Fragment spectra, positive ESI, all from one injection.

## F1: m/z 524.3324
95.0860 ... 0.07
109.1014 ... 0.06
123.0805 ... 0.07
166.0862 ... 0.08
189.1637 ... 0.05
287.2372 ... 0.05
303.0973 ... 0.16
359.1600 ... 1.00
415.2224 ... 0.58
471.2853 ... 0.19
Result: Small ions: 109.1014 C8H13+, 95.0860 C7H11+. Ranked ion formulas (unconfirmed): C27H46N3O7+ (61% of fragment height). RT 641 s.

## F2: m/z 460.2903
76.0399 ... 0.37 C2H6NO2+
81.0705 ... 0.23 C6H9+
83.0861 ... 0.16 C6H11+
95.0860 ... 0.31 C7H11+
97.0652 ... 0.22 C6H9O+
109.1015 ... 0.23 C8H13+
123.1170 ... 0.20 C9H15+
278.2477 ... 0.16 C18H32NO+
324.2531 ... 1.00 C19H34NO3+
342.2635 ... 0.22 C19H36NO4+
Result: Ion C23H42NO8+, likely [M+H]+ of C23H41NO8; structure open. Likely class: Carboxylic acids and derivatives. Confidence 0.85. RT 609 s.

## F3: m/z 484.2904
95.0860 ... 0.36 C7H11+
97.0652 ... 0.36 C6H9O+
109.1015 ... 0.44 C8H13+
111.0808 ... 0.35 C7H11O+
123.0806 ... 1.00
139.0754 ... 0.50 C8H11O2+
153.0909 ... 0.35 C9H13O2+
197.0809 ... 0.43 C10H13O4+
197.1172 ... 0.51 C11H17O3+
223.0965 ... 0.57 C12H15O4+
Result: Ion C25H42NO8+, likely [M+NH4]+ of C25H38O8; structure open. Confidence 0.86. RT 629 s.

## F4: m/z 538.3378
95.0858 ... 0.12 C7H11+
109.1015 ... 0.24 C8H13+
111.0807 ... 0.20 C7H11O+
123.0806 ... 0.23
139.0757 ... 0.11 C8H11O2+
151.1118 ... 0.20 C10H15O+
153.0910 ... 1.00 C9H13O2+
193.1223 ... 0.16 C12H17O2+
195.1380 ... 0.22 C12H19O2+
211.1329 ... 0.89 C12H19O3+
Result: Ion C29H48NO8+, likely [M+NH4]+ of C29H44O8; structure open. Confidence 0.72. RT 636 s.

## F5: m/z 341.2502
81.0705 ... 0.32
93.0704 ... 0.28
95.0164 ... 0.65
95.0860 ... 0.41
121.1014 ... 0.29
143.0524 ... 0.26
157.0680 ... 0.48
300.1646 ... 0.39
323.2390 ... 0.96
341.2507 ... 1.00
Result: Small ions: 95.0860 C7H11+, 93.0704 C7H9+, 81.0705 C6H9+. RT 618 s.

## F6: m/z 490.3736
86.0970 ... 0.04 C5H12N+
104.1073 ... 1.00 C5H14NO+
132.1020 ... 0.19 C6H14NO2+
277.1796 ... 0.08
490.3737 ... 0.91 C26H52NO7+ precursor
Result: Likely LDGCC 16:0, CCCCCCCCCCCCCCCC(=O)OCC(O)COC(OCC[N+](C)(C)C)C(=O)[O-] or a close isomer (C26H51NO7, [M+H]+). Confidence 0.83. RT 619 s.
Possible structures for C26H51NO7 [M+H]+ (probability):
LDGCC 16:0, CCCCCCCCCCCCCCCC(=O)OCC(O)COC(OCC[N+](C)(C)C)C(=O)[O-], p=0.83
not listed, p=0.17

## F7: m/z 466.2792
97.0652 ... 0.24 C6H9O+
109.1016 ... 0.27 C8H13+
111.0808 ... 0.55 C7H11O+
139.0754 ... 0.33 C8H11O2+
219.1016 ... 0.27 C13H15O3+
237.1121 ... 0.60 C13H17O4+
265.1800 ... 0.33 C16H25O3+
293.1744 ... 0.42 C17H25O4+
403.2477 ... 1.00 C24H35O5+ loss of CH5NO2
466.2751 ... 0.40
Result: Ion C25H40NO7+, likely [M+NH4]+ of C25H36O7; structure open. Confidence 0.82. RT 631 s.

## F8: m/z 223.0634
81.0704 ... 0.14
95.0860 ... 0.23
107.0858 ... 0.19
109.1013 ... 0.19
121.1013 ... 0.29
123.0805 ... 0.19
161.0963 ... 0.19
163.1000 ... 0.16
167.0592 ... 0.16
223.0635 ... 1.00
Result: Small ions: 107.0858 C8H11+, 95.0860 C7H11+, 81.0704 C6H9+. RT 625 s.

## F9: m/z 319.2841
85.1018 ... 0.62 C6H13+
89.0602 ... 1.00
95.0861 ... 0.24 C7H11+
107.0857 ... 0.17 C8H11+
121.1013 ... 0.19
123.0805 ... 0.29
133.0861 ... 0.27
151.0965 ... 0.52 C6H15O4+
263.1470 ... 0.33
301.2165 ... 0.29
Result: Ion C18H39O4+, likely [M+H]+ of C18H38O4; structure open. Confidence 0.71. RT 640 s.

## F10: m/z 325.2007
95.0861 ... 0.18 C7H11+
109.1015 ... 0.20 C8H13+
167.0856 ... 0.18 C13H11+
195.0804 ... 0.18
209.1172 ... 1.00 C12H17O3+
223.0755 ... 0.39
233.0596 ... 0.32
237.1123 ... 0.80 C13H17O4+ loss of C5H12O
251.0700 ... 0.23
251.1063 ... 0.14
Result: Best ion formula, uncertain: C18H29O5+. Another ion of the same compound would help confirm this. Confidence 0.86. RT 617 s.

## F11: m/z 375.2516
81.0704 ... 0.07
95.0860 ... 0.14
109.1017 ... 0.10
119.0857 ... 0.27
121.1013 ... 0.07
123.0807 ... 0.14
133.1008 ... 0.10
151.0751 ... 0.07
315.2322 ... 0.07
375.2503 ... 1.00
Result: Neutral losses: C2H4O2 to 315.2322. Ranked ion formulas (unconfirmed): C23H35O4+ (86% of fragment height). Under C23H35O4+: peaks explained: 315.2322 C21H31O2+, 151.0751 C9H11O2+, 119.0857 C9H11+, 109.1017 C8H13+, 95.0860 C7H11+, 81.0704 C6H9+. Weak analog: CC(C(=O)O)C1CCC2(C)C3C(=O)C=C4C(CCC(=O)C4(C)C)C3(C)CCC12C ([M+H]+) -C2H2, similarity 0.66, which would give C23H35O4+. RT 645 s.

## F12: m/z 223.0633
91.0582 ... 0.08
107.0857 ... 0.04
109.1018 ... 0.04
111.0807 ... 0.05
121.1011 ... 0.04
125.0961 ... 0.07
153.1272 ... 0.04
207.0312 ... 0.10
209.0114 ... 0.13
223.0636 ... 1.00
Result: Small ions: 111.0807 C7H11O+, 107.0857 C8H11+. RT 648 s.

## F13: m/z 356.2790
89.0602 ... 0.23
95.0860 ... 0.20 C7H11+
109.1015 ... 0.24 C8H13+
121.0650 ... 0.68 C8H9O+
123.1169 ... 0.13 C9H15+
133.0863 ... 0.14
165.0911 ... 0.50 C10H13O2+
227.1276 ... 1.00 C12H19O4+
237.1485 ... 0.14
320.2568 ... 0.14
Result: Ion C20H38NO4+, likely [M+NH4]+ of C20H34O4; structure open. Confidence 0.74. RT 622 s.
Possible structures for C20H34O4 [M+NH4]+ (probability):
aphidicolin, CC1(CO)C(O)CCC2(C)C1CCC1CC3CC12CCC3(O)CO, p=0.16
Sterebin E, CC(C=CC1C(C)(O)C(O)C(O)C2C(C)(C)CCCC21C)=CCO, p=0.04
not listed, p=0.80

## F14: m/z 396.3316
85.1018 ... 0.22 C6H13+
89.0603 ... 1.00 C4H9O2+
133.0861 ... 0.56
177.1123 ... 0.09 C8H17O4+
203.1067 ... 0.08
221.1174 ... 0.12
239.1487 ... 0.26 C10H23O6+
259.1690 ... 0.20
260.1726 ... 0.73
379.3054 ... 0.25 C20H43O6+ loss of NH3
Result: Tentatively 2-[2-[2-[2-(2-decoxyethoxy)ethoxy]ethoxy]ethoxy]ethanol, CCCCCCCCCCOCCOCCOCCOCCOCCO or a related isomer (C20H42O6, [M+NH4]+). Likely class: Organooxygen compounds. Confidence 0.52. RT 616 s.
Possible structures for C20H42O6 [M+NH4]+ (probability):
2-[2-[2-[2-(2-decoxyethoxy)ethoxy]ethoxy]ethoxy]ethanol, CCCCCCCCCCOCCOCCOCCOCCOCCO, p=0.35
not listed, p=0.65

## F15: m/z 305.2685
81.0705 ... 0.20 C6H9+
83.0861 ... 0.22 C6H11+
85.1018 ... 0.42 C6H13+
89.0603 ... 1.00
95.0860 ... 0.22 C7H11+
97.1016 ... 0.23 C7H13+
109.1014 ... 0.26 C8H13+
117.0914 ... 0.31 C6H13O2+
151.0964 ... 0.43 C6H15O4+
287.2372 ... 0.24
Result: Best ion formula, uncertain: C17H37O4+. Another ion of the same compound would help confirm this. Confidence 0.55. RT 632 s.

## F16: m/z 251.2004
95.0860 ... 0.49 C7H11+
123.0807 ... 0.48
153.0909 ... 0.74 C9H13O2+ loss of C7H14
167.0854 ... 0.89
191.1428 ... 0.66 C13H19O+ loss of C3H8O
195.0807 ... 0.57
209.1534 ... 0.77 C13H21O2+ loss of C3H6
223.0753 ... 0.71
233.1534 ... 1.00
251.2009 ... 0.78 C16H27O2+ precursor
Result: Ion formula C16H27O2+; adduct and structure open. Confidence 1.00. RT 612 s.

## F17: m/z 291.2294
81.0704 ... 0.06 C6H9+
85.1016 ... 0.06 C6H13+
89.0602 ... 0.16
95.0860 ... 0.11 C7H11+
109.1015 ... 0.18 C8H13+
121.1014 ... 0.05
123.1170 ... 0.05 C9H15+
151.0962 ... 0.07
249.1848 ... 0.18
291.2289 ... 1.00 C17H32NaO2+ precursor
Result: Ion C17H32NaO2+, likely [M+Na]+ of C17H32O2; structure open. Another ion of the same compound would help confirm this. Confidence 0.90. RT 627 s.

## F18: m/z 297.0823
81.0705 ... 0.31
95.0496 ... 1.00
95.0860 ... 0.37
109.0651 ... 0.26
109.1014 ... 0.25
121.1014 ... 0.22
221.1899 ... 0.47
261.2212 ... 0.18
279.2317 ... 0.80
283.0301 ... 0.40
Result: Small ions: 95.0860 C7H11+, 95.0496 C6H7O+, 81.0705 C6H9+. RT 626 s.

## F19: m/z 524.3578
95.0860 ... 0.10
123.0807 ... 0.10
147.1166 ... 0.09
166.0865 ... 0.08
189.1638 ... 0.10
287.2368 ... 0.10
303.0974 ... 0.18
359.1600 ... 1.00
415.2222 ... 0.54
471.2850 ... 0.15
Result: Small ions: 147.1166 C11H15+, 95.0860 C7H11+. RT 640 s.

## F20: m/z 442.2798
95.0860 ... 0.72 C7H11+
97.0653 ... 1.00 C6H9O+
109.1015 ... 0.56 C8H13+
123.0806 ... 0.14
137.0962 ... 0.14
155.1066 ... 0.49 C9H15O2+
197.1538 ... 0.18 C12H21O2+
199.0964 ... 0.21 C10H15O4+
270.2789 ... 0.32 C17H36NO+
288.2900 ... 0.14
Result: Best ion formula, uncertain: C23H40NO7+. Confidence 0.55. RT 610 s.

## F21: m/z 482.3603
85.0290 ... 0.03
86.0970 ... 0.11 C5H12N+
97.0654 ... 0.05 C6H9O+
104.1074 ... 1.00 C5H14NO+
109.1015 ... 0.04
125.0000 ... 0.06 C2H6O4P+
155.1068 ... 0.03
184.0732 ... 0.13 C5H15NO4P+
221.1180 ... 0.04
482.3607 ... 0.20 C24H53NO6P+ precursor
Result: Probably LPC O-16:0, C24H52NO6P, as [M+H]+. Confidence 0.81. RT 621 s.

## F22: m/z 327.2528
83.0861 ... 0.28 C6H11+
95.0163 ... 1.00
95.0860 ... 0.35 C7H11+
97.1016 ... 0.43 C7H13+
109.1015 ... 0.37 C8H13+
123.0442 ... 0.33 C7H7O2+
155.1067 ... 0.34 C9H15O2+
209.1535 ... 0.25 C13H21O2+
210.1569 ... 0.63
263.2367 ... 0.31 C18H31O+ loss of CH2O2 + H2O
Result: Best ion formula, uncertain: C19H35O4+. Confidence 0.89. RT 604 s.

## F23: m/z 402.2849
95.0860 ... 0.97 C7H11+
97.0652 ... 0.91 C6H9O+
99.0445 ... 0.47 C5H7O2+
109.1016 ... 0.57 C8H13+
121.1014 ... 0.41
123.0807 ... 0.41
123.1172 ... 0.52 C9H15+
141.0911 ... 0.51 C8H13O2+
155.1069 ... 0.43 C9H15O2+
197.1537 ... 1.00 C12H21O2+
Result: Ion C21H40NO6+, likely [M+NH4]+ of C21H36O6; structure open. Confidence 0.85. RT 609 s.

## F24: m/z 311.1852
111.0443 ... 0.05 C6H7O2+
153.0546 ... 0.09 C8H9O3+
181.0495 ... 0.05 C9H9O4+
181.1223 ... 0.03
191.1066 ... 0.05 C12H15O2+
209.1172 ... 1.00 C12H17O3+
237.1120 ... 0.81 C13H17O4+ loss of C4H10O
255.1226 ... 0.15 C13H19O5+ loss of C4H8
293.1747 ... 0.07 C17H25O4+ loss of H2O
311.1854 ... 0.05 C17H27O5+ precursor
Result: Ion C17H27O5+, likely [M+H]+ of C17H26O5; structure open. Confidence 0.83. RT 637 s.

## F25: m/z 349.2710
81.0706 ... 0.06 C6H9+
85.1018 ... 0.04 C6H13+
95.0859 ... 0.06 C7H11+
107.0860 ... 0.04 C8H11+
109.1016 ... 0.06 C8H13+
121.1013 ... 0.05
123.0806 ... 0.08
252.9856 ... 0.06
291.2293 ... 0.59 C17H32NaO2+ loss of C3H6O
349.2719 ... 1.00 C20H38NaO3+ precursor
Result: Ion C20H38NaO3+, likely [M+Na]+ of C20H38O3; structure open. Confidence 0.83. RT 622 s.

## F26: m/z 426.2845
95.0860 ... 0.67 C7H11+
97.0652 ... 1.00 C6H9O+
107.0858 ... 0.14 C8H11+
109.1015 ... 0.66 C8H13+
111.0807 ... 0.15 C7H11O+
123.0808 ... 0.14
137.0959 ... 0.17
155.1067 ... 0.70 C9H15O2+
237.1129 ... 0.15 C13H17O4+
265.1796 ... 0.58 C16H25O3+
Result: Best ion formula, uncertain: C23H40NO6+. Confidence 0.84. RT 631 s.

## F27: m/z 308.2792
83.0861 ... 0.05 C6H11+
85.1017 ... 0.53 C6H13+
89.0602 ... 0.96
98.9846 ... 0.12
107.0706 ... 0.06 C4H11O3+
133.0860 ... 0.32
151.0964 ... 1.00 C6H15O4+
235.0961 ... 0.14
290.1525 ... 0.04
291.2528 ... 0.35 C16H35O4+ loss of NH3
Result: Tentatively 2-[2-(2-decoxyethoxy)ethoxy]ethanol, CCCCCCCCCCOCCOCCOCCO or a related isomer (C16H34O4, [M+NH4]+). Likely class: Organooxygen compounds. Confidence 0.55. RT 606 s.
Possible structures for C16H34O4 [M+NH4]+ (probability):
2-[2-(2-decoxyethoxy)ethoxy]ethanol, CCCCCCCCCCOCCOCCOCCO, p=0.55
2-[2-[2-(8-methylnonoxy)ethoxy]ethoxy]ethanol, CC(C)CCCCCCCOCCOCCOCCO, p=0.11
not listed, p=0.34

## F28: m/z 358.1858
83.0497 ... 0.10 C5H7O+
95.0860 ... 0.16 C7H11+
97.0652 ... 0.11 C6H9O+
109.1015 ... 0.15 C8H13+
123.1171 ... 0.09 C9H15+
125.0599 ... 0.18 C7H9O2+
127.0391 ... 0.30 C6H7O3+
211.0964 ... 1.00 C11H15O4+
305.2466 ... 0.11
323.2576 ... 0.09
Result: Ion C17H28NO7+, likely [M+NH4]+ of C17H24O7; structure open. Confidence 0.84. RT 614 s.

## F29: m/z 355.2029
81.0705 ... 0.21 C6H9+
95.0164 ... 0.28
95.0860 ... 0.36 C7H11+
97.0653 ... 0.25 C6H9O+
107.0859 ... 0.23 C8H11+
109.1015 ... 0.29 C8H13+
175.0156 ... 1.00 C6H8O4P+
181.1585 ... 0.21 C12H21O+
229.0624 ... 0.61 C10H14O4P+
355.2034 ... 0.49 C19H32O4P+ precursor
Result: Ion C19H32O4P+, likely [M+H]+ of C19H31O4P; structure open. Likely class: Organic phosphoric acids and derivatives. This scan alone may not settle the call. Confidence 0.85. RT 643 s.

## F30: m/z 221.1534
125.0598 ... 0.16 C7H9O2+ loss of C7H12
133.1012 ... 0.12
137.0597 ... 1.00 C8H9O2+ loss of C6H12
151.1117 ... 0.18 C10H15O+ loss of C4H6O
161.0960 ... 0.16 C11H13O+ loss of C3H8O
165.0546 ... 0.77
165.0909 ... 0.29 C10H13O2+ loss of C4H8
175.1117 ... 0.15 C12H15O+ loss of C2H6O
179.1066 ... 0.11 C11H15O2+ loss of C3H6
193.1223 ... 0.54 C12H17O2+ loss of C2H4
Result: Ion formula C14H21O2+; adduct and structure open. This scan alone may not settle the call. Confidence 0.98. RT 606 s.

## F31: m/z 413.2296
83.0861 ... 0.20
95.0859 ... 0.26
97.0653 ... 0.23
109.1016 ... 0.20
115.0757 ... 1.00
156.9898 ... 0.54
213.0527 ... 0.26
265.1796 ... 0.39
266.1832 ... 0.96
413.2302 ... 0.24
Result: Small ions: 115.0757 C6H11O2+, 109.1016 C8H13+, 97.0653 C6H9O+, 95.0859 C7H11+, 83.0861 C6H11+. RT 620 s.

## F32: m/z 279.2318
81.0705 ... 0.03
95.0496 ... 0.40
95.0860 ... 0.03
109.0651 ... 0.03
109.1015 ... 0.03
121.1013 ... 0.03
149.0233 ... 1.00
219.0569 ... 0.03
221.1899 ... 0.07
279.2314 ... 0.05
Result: Ion formula C18H31O2+; adduct and structure open. Some main peaks are unassigned, so the spectrum may be mixed. RT 638 s.

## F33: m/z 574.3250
81.0705 ... 0.12 C6H9+
95.0860 ... 0.26 C7H11+
97.0653 ... 0.09 C6H9O+
109.1016 ... 0.18 C8H13+
123.0804 ... 0.09
123.1172 ... 0.10 C9H15+
239.2369 ... 0.21 C16H31O+
313.2736 ... 1.00 C19H37O3+
314.2771 ... 0.09
331.2850 ... 0.11 C19H39O4+
Result: A weak lead: SQMG 16:0, C25H48O11S, [M+NH4]+. Confidence 0.57. RT 623 s.

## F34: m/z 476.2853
76.0399 ... 1.00 C2H6NO2+
81.0704 ... 0.63 C6H9+
95.0860 ... 0.74 C7H11+
97.0652 ... 0.53 C6H9O+
109.1014 ... 0.57 C8H13+
121.1013 ... 0.45
237.2212 ... 0.45 C16H29O+
247.2051 ... 0.40
340.2481 ... 0.59 C19H34NO4+
358.2585 ... 0.63 C19H36NO5+
Result: Ion C23H42NO9+, likely [M+H]+ of C23H41NO9; structure open. Confidence 0.86. RT 605 s.

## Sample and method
Instrument: Q Exactive
Run details: run type: blank; method: IODA acquisition, positive mode
Dataset: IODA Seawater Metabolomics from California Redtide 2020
Tags: DOM, Redtide, California, IODA, DDA, LC-MS/MS
